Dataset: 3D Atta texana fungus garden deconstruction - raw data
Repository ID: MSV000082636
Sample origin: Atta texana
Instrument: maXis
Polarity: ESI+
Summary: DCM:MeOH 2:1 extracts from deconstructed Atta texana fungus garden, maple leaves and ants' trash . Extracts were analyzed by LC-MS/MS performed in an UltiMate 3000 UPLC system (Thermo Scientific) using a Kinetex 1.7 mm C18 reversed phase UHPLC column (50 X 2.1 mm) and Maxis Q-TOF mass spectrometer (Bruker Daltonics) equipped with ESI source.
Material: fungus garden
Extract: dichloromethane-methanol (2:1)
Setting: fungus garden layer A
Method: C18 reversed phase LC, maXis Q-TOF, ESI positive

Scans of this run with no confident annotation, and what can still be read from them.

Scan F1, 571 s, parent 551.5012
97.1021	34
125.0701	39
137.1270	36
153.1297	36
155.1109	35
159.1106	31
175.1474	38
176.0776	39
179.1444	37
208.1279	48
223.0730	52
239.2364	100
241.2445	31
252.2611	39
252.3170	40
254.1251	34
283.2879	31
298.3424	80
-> Ion formula probably C35H67O4+. This scan alone may not settle the call.

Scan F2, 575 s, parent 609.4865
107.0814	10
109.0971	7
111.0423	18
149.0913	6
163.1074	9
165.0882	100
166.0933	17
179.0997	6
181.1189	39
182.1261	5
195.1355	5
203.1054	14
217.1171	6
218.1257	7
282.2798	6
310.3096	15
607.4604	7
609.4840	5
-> Ion formula probably C40H65O4+. This scan alone may not settle the call. Some main peaks are unassigned, so the spectrum may be mixed.

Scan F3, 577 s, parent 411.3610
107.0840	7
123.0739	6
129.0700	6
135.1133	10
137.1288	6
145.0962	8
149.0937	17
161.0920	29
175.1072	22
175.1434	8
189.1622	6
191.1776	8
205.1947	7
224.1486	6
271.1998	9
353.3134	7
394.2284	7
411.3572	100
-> Small ions: 161.0920 C6H13N2O3+, 145.0962 C6H13N2O2+, 129.0700 C10H9+. No formula scored well. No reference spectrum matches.

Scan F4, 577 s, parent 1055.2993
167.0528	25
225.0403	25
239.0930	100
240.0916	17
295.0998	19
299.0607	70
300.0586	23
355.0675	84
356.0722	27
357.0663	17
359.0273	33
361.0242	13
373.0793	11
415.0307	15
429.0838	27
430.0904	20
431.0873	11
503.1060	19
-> Reads as siloxane background ion. (p = 0.95)

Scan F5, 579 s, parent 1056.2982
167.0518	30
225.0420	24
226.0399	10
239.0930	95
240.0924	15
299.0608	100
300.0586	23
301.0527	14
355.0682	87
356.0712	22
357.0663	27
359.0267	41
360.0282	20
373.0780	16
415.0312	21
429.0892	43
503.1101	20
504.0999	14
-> Reads as siloxane background ion. (p = 0.95)

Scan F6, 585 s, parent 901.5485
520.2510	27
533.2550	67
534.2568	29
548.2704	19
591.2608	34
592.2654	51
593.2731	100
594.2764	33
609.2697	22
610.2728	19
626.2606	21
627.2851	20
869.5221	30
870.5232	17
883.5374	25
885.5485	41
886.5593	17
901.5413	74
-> Ion formula probably C55H73N4O7+. This ion alone may not settle the call. (p = 0.66).
Peak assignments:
- 520.2510 C37H32N2O+•
- 548.2704 C40H36O2+•
- 591.2608 C35H35N4O5+
- 592.2654 C35H36N4O5+•
- 593.2731 C35H37N4O5+
- 609.2697 C35H37N4O6+
- 610.2728 C41H38O5+•
- 627.2851 C40H39N2O5+
- 869.5221 C54H69N4O6+
- 883.5374 C55H71N4O6+
- 901.5413 precursor

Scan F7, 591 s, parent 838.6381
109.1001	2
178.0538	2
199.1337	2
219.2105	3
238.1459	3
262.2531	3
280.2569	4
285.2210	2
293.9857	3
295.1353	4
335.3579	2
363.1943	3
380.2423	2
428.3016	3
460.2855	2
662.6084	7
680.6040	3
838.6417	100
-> Likely the lipid HexCer 40:1;O4 (C46H89NO10, [M+Na]+). This ion alone may not settle the call. (p = 0.87).
Peak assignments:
- 199.1337 C11H19O3+
- 219.2105 C16H27+
- 262.2531 C18H32N+
- 285.2210 C20H29O+
- 428.3016 C23H42NO6+
- 838.6417 precursor

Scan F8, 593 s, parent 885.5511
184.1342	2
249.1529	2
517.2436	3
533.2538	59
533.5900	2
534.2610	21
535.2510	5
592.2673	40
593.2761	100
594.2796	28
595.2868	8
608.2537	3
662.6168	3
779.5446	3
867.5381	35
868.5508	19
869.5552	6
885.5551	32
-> Ion formula probably C55H73N4O6+. This ion alone may not settle the call. (p = 0.58).
Peak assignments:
- 533.2538 C33H33N4O3+
- 592.2673 C37H38NO6+
- 593.2761 C35H37N4O5+
- 595.2868 C41H39O4+
- 867.5381 C55H71N4O5+
- 868.5508 C55H72N4O5+•
- 885.5551 precursor

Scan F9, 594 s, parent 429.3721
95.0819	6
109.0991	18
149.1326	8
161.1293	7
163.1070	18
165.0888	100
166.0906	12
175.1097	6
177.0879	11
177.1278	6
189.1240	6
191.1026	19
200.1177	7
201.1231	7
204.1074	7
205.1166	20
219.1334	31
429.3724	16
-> The ion is C29H49O2+. Some main peaks are unassigned, so the spectrum may be mixed.

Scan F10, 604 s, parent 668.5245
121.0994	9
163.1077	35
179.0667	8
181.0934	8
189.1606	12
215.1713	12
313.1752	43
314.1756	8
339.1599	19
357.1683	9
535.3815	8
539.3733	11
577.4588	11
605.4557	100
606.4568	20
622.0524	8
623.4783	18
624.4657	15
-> Small ions: 163.1077 C6H15N2O3+. No formula scored well. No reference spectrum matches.

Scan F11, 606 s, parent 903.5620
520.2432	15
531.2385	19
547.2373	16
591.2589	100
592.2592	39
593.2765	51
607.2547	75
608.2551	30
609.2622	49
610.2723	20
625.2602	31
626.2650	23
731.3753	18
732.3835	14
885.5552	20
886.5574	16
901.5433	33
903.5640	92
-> C55H75N4O7+; most likely C55H74N4O7 as [M+H]+. No structure assigned. Likely class: Tetrapyrroles and derivatives. (p = 0.83).
Ranked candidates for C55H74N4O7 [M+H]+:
- C=Cc1c(C)c2cc3nc(c4c5nc(cc6[nH]c(cc1[nH]2)c(C)c6CC)C(C)=C5C(=O)OC4(O)C(=O)OC)C(CCC(=O)OCC=C(C)CCCC(C)CCCC(C)CCCC(C)C)C3C (9%)
- CCC1=C(C)C2=NC1=CC1=C(C)C3=C(O)C(O)(C(=O)OC)C(=C4NC(=CC5=NC(=C2)C(C(C)=O)=C5C)C(C)C4CCC(=O)OCC=C(C)CCCC(C)CCCC(C)CCCC(C)C)C3=N1 (6%)
- other (85%)
Peak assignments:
- 520.2432 C29H34N3O6+
- 547.2373 C35H33NO5+•
- 591.2589 C35H35N4O5+
- 592.2592 C36H36N2O6+•
- 593.2765 C35H37N4O5+
- 607.2547 C35H35N4O6+
- 609.2622 C36H37N2O7+
- 885.5552 C55H73N4O6+
- 886.5574 C55H74N4O6+•
- 903.5640 precursor

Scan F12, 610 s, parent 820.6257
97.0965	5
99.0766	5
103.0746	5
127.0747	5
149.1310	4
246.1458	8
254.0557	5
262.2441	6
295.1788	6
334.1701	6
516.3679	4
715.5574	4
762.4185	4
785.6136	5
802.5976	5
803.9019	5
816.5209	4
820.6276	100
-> Likely the lipid HexCer 40:2;O3 (C46H87NO9, [M+Na]+). This ion alone may not settle the call. (p = 0.81).
Peak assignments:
- 103.0746 C5H11O2+
- 127.0747 C7H11O2+
- 246.1458 C13H21NNaO2+
- 295.1788 C16H25NO4+•
- 516.3679 C29H51NNaO5+
- 820.6276 precursor

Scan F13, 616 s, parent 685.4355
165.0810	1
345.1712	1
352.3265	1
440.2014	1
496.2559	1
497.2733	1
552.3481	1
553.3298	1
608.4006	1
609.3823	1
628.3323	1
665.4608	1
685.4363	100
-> Ion formula probably C42H63NaO4P+. This ion alone may not settle the call.

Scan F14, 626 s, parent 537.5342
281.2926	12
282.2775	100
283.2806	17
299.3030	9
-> Tentative formulas, best first: C34H69N2O2+ (score 0.32, explains 45%). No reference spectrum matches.

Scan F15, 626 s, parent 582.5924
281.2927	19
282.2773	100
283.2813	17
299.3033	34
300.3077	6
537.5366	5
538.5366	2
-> Ion formula probably C36H76N3O2+. This scan alone may not settle the call.

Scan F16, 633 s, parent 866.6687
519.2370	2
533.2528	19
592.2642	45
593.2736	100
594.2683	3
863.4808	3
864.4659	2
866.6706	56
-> Ion formula probably C48H93NNaO10+. This ion alone may not settle the call. Some main peaks are unassigned, so the spectrum may be mixed.

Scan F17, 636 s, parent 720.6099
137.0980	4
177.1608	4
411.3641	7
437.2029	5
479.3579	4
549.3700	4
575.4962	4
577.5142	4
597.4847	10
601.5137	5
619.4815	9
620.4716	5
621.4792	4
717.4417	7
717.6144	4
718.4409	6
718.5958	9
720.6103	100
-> Ion formula probably C44H82NO6+. This scan alone may not settle the call.

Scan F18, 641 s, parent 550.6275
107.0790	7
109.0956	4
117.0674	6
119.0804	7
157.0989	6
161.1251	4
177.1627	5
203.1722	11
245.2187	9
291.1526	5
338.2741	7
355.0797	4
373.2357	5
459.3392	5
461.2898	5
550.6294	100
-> Ion formula probably C38H80N+.

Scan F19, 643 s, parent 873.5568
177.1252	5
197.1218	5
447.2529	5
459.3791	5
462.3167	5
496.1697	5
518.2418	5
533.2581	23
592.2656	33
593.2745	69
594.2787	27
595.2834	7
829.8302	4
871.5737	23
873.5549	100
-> Reads as siloxane background ion. This scan alone may not settle the call. (p = 0.86)

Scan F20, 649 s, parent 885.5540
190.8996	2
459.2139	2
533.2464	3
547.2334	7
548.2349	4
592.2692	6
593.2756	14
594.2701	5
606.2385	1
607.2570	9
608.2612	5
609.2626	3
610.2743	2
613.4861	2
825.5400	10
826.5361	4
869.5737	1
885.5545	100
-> C55H73N4O6+; most likely C55H72N4O6 as [M+H]+. No structure assigned. Likely class: Tetrapyrroles and derivatives. This scan alone may not settle the call. (p = 0.73).
Ranked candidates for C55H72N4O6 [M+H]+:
- Pheophytin-b, C=Cc1c(C)c2cc3nc(c4c5[nH]c(cc6nc(cc1[nH]2)C(C=O)=C6CC)c(C)c5C(=O)C4C(=O)OC)C(CCC(=O)OCC=C(C)CCCC(C)CCCC(C)CCCC(C)C)C3C (16%)
- C=CC1=C(C)c2cc3[nH]c(c4c5nc(cc6[nH]c(cc1n2)c(C=O)c6CC)C(C)=C5C(=O)C4C(=O)OC)C(CCC(=O)OCC=C(C)CCCC(C)CCCC(C)CCCC(C)C)C3C (8%)
- CCC1=C(C)c2cc3[nH]c(cc4nc(c5c6[nH]c(cc1n2)c(C)c6C(O)=C5C(=O)OC)C(CCC(=O)OCC=C(C)CCCC(C)CCCC(C)CCCC(C)C)=C4C)c(C)c3C(C)=O (3%)
- CCC1=C(C)c2cc3[nH]c(cc4nc(c5c6[nH]c(cc1n2)c(C)c6C(=O)C=5C(=O)OC)C(CCC(=O)OCC=C(C)CCCC(C)CCCC(C)CCCC(C)C)=C4C)c(C)c3=C(C)O (3%)
- C=CC1=C(CO)c2cc3[nH]c(cc4nc(c5c6[nH]c(cc1n2)c(C)c6C(O)=C5C(=O)OC)C(CCC(=O)OCC=C(C)CCCC(C)CCCC(C)CCCC(C)C)C4C)c(C)c3C=C (3%)
- other (67%)
Peak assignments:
- 547.2334 C33H31N4O4+
- 592.2692 C37H38NO6+
- 593.2756 C35H37N4O5+
- 594.2701 C36H38N2O6+•
- 607.2570 C35H35N4O6+
- 608.2612 C35H36N4O6+•
- 825.5400 C54H71N3O4+•
- 885.5545 precursor

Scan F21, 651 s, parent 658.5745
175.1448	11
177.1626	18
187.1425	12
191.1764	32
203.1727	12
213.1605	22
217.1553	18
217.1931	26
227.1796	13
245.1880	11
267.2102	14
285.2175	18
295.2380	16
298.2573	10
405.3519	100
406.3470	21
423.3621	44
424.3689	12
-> Ion formula probably C42H76NO4+. The call may need more than this one scan. Some main peaks are unassigned, so the spectrum may be mixed.

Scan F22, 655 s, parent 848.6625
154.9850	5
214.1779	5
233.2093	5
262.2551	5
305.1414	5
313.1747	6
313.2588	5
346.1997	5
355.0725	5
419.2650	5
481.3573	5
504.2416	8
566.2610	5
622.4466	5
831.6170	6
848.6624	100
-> Ion formula probably C48H91NNaO9+. This ion alone may not settle the call.

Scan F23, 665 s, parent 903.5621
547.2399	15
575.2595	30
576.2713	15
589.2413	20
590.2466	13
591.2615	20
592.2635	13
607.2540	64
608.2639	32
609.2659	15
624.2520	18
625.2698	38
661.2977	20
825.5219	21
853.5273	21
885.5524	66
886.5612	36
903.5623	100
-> C55H75N4O7+; most likely C55H74N4O7 as [M+H]+. No structure assigned. Likely class: Tetrapyrroles and derivatives. (p = 0.82).
Ranked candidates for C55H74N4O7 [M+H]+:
- C=Cc1c(C)c2cc3nc(c4c5nc(cc6[nH]c(cc1[nH]2)c(C)c6CC)C(C)=C5C(=O)OC4(O)C(=O)OC)C(CCC(=O)OCC=C(C)CCCC(C)CCCC(C)CCCC(C)C)C3C (18%)
- C=Cc1c(C)c2cc3nc(c4c5[nH]c(cc6nc(cc1[nH]2)C(CO)=C6CC)c(C)c5C(=O)C4(O)C(=O)OC)C(CCC(=O)OCC=C(C)CCCC(C)CCCC(C)CCCC(C)C)C3C (in silico) (3%)
- other (79%)
Peak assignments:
- 575.2595 C32H37N3O7+•
- 589.2413 C35H33N4O5+
- 591.2615 C35H35N4O5+
- 607.2540 C35H35N4O6+
- 608.2639 C37H38NO7+
- 825.5219 C54H69N2O5+
- 853.5273 C54H69N4O5+
- 885.5524 C55H73N4O6+
- 886.5612 C55H74N4O6+•
- 903.5623 precursor

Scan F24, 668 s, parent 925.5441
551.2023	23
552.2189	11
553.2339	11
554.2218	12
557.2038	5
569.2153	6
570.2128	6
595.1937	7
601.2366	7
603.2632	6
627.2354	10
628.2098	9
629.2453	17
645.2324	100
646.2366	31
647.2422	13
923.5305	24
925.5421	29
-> Ion formula probably C55H74N4NaO7+. (p = 0.58).
Peak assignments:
- 569.2153 C33H30N4NaO4+
- 627.2354 C38H36NaO7+
- 645.2324 C35H34N4NaO7+
- 925.5421 precursor

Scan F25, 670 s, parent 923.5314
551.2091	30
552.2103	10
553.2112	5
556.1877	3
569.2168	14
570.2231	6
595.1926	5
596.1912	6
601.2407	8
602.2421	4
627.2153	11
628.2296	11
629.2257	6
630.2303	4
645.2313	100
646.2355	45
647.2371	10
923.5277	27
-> Ion formula probably C55H72N4NaO7+. This scan alone may not settle the call. (p = 0.69).
Peak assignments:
- 551.2091 C35H30NNaO4+•
- 595.1926 C34H28N4NaO5+
- 601.2407 C34H34N4NaO5+
- 923.5277 precursor
